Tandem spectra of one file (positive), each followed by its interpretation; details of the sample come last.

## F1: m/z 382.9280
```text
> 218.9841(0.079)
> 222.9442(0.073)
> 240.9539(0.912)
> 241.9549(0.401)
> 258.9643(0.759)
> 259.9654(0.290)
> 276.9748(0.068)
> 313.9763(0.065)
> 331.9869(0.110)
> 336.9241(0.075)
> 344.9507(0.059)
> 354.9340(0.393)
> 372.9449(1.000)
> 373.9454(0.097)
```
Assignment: Reads as inorganic or metal-containing ion. Confidence 0.80. RT = 1.1 min

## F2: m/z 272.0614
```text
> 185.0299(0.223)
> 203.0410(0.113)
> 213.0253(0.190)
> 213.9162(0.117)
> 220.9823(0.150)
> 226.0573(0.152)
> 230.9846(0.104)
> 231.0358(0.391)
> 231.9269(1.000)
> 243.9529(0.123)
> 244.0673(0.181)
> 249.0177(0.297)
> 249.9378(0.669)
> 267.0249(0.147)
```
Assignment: Mass differences fit CO to 244.0673, CH2O2 to 226.0573. RT = 1.1 min

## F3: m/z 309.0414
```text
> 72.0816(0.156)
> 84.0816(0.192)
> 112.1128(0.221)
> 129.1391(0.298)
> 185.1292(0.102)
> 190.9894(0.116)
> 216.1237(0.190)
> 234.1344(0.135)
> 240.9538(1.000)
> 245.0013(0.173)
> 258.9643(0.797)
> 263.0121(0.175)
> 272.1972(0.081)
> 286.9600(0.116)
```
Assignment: Low-mass fragments fit 84.0816 C5H10N+, 72.0816 C4H10N+. Often a marker: 84.0816 (lysine or pipecolate immonium); isomers are possible. RT = 1.1 min

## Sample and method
Source given for the study: cereal vinegar sediment (food)
Instrument: Q Exactive HF-X
Study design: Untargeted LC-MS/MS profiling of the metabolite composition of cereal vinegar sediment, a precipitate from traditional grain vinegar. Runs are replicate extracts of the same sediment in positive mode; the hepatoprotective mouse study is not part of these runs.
Extract: 80% methanol
Material: cereal vinegar sediment
Method: positive mode, HSS T3, Q Exactive HF-X
Study: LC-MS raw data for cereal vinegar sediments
